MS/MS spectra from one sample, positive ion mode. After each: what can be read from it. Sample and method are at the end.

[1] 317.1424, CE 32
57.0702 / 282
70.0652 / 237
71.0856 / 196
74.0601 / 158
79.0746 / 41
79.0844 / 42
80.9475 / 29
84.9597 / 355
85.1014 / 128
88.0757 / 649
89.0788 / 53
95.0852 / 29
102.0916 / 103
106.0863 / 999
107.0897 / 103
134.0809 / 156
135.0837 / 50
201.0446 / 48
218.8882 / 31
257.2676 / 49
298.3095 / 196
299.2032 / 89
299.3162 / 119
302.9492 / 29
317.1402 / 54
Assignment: Small ions: 134.0809 C5H12NO3+, 106.0863 C4H12NO2+, 102.0916 C5H12NO+, 88.0757 C4H10NO+, 85.1014 C6H13+, 74.0601 C3H8NO+, 71.0856 C5H11+, 70.0652 C4H8N+, 57.0702 C4H9+. Often a marker: 70.0652 (proline immonium); isomers are possible. The spectrum may be mixed. RT 13.8 min.

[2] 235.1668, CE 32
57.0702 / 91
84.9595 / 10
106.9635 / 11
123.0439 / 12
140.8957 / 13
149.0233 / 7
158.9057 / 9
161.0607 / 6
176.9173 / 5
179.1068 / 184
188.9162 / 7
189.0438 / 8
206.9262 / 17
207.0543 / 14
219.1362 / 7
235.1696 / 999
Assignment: Ion C15H23O2+, likely [M+H]+ of C15H22O2; structure open. Estimated probability 0.78. The spectrum may be mixed. RT 13.8 min.
Peak formulas, by exact mass: m/z 57.0702 C4H9+; m/z 123.0439 C7H7O2+; m/z 179.1068 C11H15O2+ (C4H8 lost); m/z 235.1696 precursor

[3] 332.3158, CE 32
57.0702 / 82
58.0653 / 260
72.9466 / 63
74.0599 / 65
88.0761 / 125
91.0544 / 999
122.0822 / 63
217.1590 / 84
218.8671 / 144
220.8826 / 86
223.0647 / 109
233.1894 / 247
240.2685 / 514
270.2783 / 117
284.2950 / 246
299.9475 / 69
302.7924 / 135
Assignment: Ion formula probably C19H42NO3+. Estimated probability 0.80. The spectrum may be mixed. RT 13.8 min.
Peak formulas, by exact mass: m/z 57.0702 C4H9+; m/z 58.0653 C3H8N+; m/z 74.0599 C3H8NO+; m/z 88.0761 C4H10NO+; m/z 91.0544 C7H7+; m/z 122.0822 C4H12NO3+; m/z 240.2685 C16H34N+ (C3H8O3 lost); m/z 284.2950 C18H38NO+ (CH4O2 lost)

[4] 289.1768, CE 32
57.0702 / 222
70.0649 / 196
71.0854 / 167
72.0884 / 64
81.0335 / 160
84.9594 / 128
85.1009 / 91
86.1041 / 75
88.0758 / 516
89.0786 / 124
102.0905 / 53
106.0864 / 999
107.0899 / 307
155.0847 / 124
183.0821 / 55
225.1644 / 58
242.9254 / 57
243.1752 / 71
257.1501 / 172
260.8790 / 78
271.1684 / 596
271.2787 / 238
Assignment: Small ions: 106.0864 C4H12NO2+, 88.0758 C4H10NO+, 85.1009 C6H13+, 81.0335 C5H5O+, 71.0854 C5H11+, 70.0649 C4H8N+, 57.0702 C4H9+. Often a marker: 70.0649 (proline immonium); isomers are possible. The spectrum may be mixed. RT 13.8 min.

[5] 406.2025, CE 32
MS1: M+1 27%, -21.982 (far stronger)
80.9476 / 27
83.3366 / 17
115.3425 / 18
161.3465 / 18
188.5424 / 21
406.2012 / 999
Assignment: Ion formula probably C20H33NNaO4S+. This ion alone may not settle the call. RT 13.8 min.

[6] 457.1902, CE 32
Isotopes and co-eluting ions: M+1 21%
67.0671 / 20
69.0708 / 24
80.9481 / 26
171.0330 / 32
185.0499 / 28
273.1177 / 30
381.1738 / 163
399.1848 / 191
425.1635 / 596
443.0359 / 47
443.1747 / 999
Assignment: Precursor loses CH4O to 425.1635. Tentative formulas, best first: C23H29N4O4S+ (82% of fragment height). The first would be C23H28N4O4S as [M+H]+. If C23H29N4O4S+: peaks explained: 443.1747 C22H27N4O4S+, 425.1635 C22H25N4O3S+, 399.1848 C21H27N4O2S+, 381.1738 C21H25N4OS+. RT 13.8 min.

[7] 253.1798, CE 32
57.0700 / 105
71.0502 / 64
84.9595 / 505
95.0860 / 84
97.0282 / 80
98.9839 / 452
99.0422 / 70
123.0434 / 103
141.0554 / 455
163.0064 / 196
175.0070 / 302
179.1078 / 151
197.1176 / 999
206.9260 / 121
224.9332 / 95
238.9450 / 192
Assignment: Ion formula probably C15H25O3+. Estimated probability 0.66. The spectrum may be mixed. RT 13.8 min.
Peak formulas, by exact mass: m/z 57.0700 C4H9+; m/z 71.0502 C4H7O+; m/z 95.0860 C7H11+; m/z 97.0282 C5H5O2+; m/z 123.0434 C7H7O2+; m/z 141.0554 C7H9O3+; m/z 179.1078 C11H15O2+ (C4H10O lost); m/z 197.1176 C11H17O3+ (C4H8 lost)

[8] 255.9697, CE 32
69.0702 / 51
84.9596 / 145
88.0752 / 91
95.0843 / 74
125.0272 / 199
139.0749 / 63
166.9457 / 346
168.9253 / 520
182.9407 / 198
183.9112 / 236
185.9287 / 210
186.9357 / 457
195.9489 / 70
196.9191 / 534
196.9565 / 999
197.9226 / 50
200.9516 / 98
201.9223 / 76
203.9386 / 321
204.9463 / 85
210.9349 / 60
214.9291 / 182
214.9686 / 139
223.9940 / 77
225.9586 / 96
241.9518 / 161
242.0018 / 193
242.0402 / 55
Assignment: Reads as inorganic or metal-containing ion. Estimated probability 0.80. The spectrum may be mixed. RT 13.8 min.

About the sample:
Organism: Homo sapiens
Acquired on: Thermo Q Exactive HF-X Orbitrap
Material: seminal plasma
Clinical group: low semen quality
Birth outcome: Not-live birth
Sample: chromatography: Reversed phase; Acquity UPLC HSS T3 C18 (100 x 2.1mm, 1.8um); seminal quality: LSQ
Title: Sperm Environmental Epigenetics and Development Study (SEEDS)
